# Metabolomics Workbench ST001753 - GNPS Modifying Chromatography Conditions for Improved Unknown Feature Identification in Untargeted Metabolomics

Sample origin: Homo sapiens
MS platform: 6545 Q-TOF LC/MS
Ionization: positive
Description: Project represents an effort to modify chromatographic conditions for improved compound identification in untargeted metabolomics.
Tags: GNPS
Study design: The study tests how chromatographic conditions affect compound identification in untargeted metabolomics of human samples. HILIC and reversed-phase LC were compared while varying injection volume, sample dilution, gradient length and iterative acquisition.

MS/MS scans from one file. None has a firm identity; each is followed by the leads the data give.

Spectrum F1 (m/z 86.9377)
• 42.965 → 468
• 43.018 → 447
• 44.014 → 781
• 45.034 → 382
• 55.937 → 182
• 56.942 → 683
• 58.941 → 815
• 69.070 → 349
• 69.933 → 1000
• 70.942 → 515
No confident formula. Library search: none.

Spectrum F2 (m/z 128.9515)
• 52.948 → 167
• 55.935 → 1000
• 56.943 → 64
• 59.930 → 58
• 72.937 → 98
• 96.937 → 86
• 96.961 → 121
Reads as inorganic or metal-containing ion.

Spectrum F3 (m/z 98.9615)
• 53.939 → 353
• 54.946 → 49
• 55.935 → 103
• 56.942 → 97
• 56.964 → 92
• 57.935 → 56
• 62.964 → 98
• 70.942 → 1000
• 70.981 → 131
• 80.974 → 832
Reads as inorganic or metal-containing ion.

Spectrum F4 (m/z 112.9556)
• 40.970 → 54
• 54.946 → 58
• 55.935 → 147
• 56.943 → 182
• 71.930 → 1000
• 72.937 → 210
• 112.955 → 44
Reads as inorganic or metal-containing ion.

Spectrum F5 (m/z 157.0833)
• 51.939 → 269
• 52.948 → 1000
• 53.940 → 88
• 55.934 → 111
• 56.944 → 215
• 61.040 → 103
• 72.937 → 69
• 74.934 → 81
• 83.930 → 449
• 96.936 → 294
Reads as inorganic or metal-containing ion.

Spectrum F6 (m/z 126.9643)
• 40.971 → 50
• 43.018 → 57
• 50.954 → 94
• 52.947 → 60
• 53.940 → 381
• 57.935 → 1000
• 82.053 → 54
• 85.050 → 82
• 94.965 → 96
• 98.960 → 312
Reads as inorganic or metal-containing ion.

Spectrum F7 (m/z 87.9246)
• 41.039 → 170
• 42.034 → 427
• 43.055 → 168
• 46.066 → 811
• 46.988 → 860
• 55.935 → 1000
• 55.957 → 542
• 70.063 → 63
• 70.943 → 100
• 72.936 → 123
No confident formula. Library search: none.

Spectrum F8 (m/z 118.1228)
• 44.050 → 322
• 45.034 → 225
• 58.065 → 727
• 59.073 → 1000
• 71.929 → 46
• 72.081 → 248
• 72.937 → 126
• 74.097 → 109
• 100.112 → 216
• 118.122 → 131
[M+H]+ of C6H15NO, probably N,N-Diethylethanolamine, CCN(CC)CCO. Class: Organonitrogen compounds.
Peak assignments: 118.122 = C6H16NO+ precursor | 100.112 = C6H14N+ loss of H2O | 74.097 = C4H12N+ loss of C2H4O | 72.081 = C4H10N+ loss of C2H6O | 58.065 = C3H8N+ loss of C3H8O | 45.034 = C2H5O+ loss of C4H11N | 44.050 = C2H6N+ loss of C4H10O
Candidates for C6H15NO [M+H]+, with the chance of each: 0.80 N,N-Diethylethanolamine, CCN(CC)CCO | 0.20 not listed

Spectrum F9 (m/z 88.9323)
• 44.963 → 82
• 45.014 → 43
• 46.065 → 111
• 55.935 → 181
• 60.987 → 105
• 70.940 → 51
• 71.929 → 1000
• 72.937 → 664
Reads as inorganic or metal-containing ion.

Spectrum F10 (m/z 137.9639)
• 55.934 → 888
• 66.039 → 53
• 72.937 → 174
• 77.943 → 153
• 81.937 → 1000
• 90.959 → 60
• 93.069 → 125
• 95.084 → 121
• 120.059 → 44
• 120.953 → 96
Reads as inorganic or metal-containing ion.

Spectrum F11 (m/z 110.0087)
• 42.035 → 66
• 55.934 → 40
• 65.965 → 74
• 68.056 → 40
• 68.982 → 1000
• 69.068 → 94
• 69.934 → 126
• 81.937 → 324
Reads as inorganic or metal-containing ion.

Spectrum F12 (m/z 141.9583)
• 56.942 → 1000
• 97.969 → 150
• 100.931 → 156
Reads as inorganic or metal-containing ion.

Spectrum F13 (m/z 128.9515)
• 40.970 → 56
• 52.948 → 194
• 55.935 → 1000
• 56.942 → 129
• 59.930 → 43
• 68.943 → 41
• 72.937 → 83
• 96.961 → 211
Reads as inorganic or metal-containing ion.

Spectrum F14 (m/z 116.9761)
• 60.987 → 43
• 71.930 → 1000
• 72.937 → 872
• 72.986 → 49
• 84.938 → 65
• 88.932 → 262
Reads as inorganic or metal-containing ion.

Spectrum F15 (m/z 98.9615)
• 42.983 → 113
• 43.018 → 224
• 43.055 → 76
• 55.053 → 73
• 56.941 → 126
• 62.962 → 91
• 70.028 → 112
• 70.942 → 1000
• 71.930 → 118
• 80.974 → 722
Reads as inorganic or metal-containing ion.

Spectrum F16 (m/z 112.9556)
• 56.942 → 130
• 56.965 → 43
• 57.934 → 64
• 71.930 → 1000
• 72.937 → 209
Reads as inorganic or metal-containing ion.

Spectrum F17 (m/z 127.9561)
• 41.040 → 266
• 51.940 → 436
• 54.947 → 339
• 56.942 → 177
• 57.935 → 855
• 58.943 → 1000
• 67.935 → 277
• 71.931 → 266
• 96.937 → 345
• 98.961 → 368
Reads as inorganic or metal-containing ion.

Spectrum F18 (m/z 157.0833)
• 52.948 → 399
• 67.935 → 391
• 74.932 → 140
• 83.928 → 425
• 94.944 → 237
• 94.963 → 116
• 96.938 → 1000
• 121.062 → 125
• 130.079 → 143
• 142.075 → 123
Reads as inorganic or metal-containing ion.

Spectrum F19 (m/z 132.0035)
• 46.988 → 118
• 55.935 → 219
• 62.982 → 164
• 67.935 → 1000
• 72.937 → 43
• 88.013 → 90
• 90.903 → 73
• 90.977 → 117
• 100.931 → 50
Reads as inorganic or metal-containing ion.

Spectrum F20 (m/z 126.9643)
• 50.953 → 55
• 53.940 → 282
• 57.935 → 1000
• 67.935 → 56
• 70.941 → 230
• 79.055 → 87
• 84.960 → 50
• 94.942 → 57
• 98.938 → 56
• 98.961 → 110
Reads as inorganic or metal-containing ion.

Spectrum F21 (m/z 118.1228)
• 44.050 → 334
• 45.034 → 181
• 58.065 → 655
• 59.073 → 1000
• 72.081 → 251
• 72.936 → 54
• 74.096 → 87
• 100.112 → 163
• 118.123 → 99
[M+H]+ of C6H15NO, probably N,N-Diethylethanolamine, CCN(CC)CCO. Class: Organonitrogen compounds.
Peak assignments: 118.123 = C6H16NO+ precursor | 100.112 = C6H14N+ loss of H2O | 74.096 = C4H12N+ loss of C2H4O | 72.081 = C4H10N+ loss of C2H6O | 58.065 = C3H8N+ loss of C3H8O | 45.034 = C2H5O+ loss of C4H11N | 44.050 = C2H6N+ loss of C4H10O
Candidates for C6H15NO [M+H]+, with the chance of each: 0.80 N,N-Diethylethanolamine, CCN(CC)CCO | 0.20 not listed

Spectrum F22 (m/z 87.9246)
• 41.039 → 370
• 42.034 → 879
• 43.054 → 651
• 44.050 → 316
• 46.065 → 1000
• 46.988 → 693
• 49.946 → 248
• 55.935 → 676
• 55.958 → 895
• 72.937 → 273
No confident formula. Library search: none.

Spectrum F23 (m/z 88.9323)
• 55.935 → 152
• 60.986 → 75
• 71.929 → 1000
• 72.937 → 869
Reads as inorganic or metal-containing ion.

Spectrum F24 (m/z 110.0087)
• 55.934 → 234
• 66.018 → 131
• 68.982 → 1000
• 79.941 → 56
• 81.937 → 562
Reads as inorganic or metal-containing ion.

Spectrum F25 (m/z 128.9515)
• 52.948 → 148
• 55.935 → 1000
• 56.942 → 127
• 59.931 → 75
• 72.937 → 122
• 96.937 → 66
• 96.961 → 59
Reads as inorganic or metal-containing ion.

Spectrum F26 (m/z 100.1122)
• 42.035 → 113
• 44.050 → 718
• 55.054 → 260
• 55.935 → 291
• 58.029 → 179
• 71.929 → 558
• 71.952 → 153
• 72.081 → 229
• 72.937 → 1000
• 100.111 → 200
Likely formula C6H13N ([M+H]+, ion C6H14N+). Some main peaks are unassigned, so the spectrum may be mixed.

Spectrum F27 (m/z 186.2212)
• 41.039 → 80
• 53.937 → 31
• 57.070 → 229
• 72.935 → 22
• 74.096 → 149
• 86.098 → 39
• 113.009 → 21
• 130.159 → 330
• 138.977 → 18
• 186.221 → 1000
Best ion formula, uncertain: C12H28N+. The call may need more than this one scan.
Peak assignments: 186.221 = C12H28N+ precursor | 130.159 = C8H20N+ loss of C4H8 | 74.096 = C4H12N+ | 57.070 = C4H9+ | 41.039 = C3H5+

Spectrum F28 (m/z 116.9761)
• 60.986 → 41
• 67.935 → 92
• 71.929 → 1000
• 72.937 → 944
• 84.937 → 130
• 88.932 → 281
Reads as inorganic or metal-containing ion.

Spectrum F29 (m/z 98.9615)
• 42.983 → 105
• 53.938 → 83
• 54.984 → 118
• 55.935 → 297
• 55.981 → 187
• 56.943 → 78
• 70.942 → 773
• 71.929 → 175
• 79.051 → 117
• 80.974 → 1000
Reads as inorganic or metal-containing ion.

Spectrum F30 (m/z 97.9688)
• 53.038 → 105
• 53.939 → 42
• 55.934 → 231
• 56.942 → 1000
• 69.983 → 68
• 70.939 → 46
Reads as inorganic or metal-containing ion.

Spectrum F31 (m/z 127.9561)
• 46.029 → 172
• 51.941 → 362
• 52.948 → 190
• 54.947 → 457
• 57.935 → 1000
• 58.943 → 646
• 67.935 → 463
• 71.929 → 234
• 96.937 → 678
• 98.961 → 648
Reads as inorganic or metal-containing ion.

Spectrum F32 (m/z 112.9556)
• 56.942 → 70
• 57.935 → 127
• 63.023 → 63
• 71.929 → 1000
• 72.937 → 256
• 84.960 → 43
Reads as inorganic or metal-containing ion.

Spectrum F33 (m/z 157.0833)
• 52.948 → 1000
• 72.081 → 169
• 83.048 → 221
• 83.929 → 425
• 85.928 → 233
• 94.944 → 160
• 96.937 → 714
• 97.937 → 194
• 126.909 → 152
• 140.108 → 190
No confident formula. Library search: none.

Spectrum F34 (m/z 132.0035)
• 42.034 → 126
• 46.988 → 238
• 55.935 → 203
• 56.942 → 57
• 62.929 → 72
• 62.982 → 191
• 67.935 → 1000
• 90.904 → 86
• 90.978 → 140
Reads as inorganic or metal-containing ion.
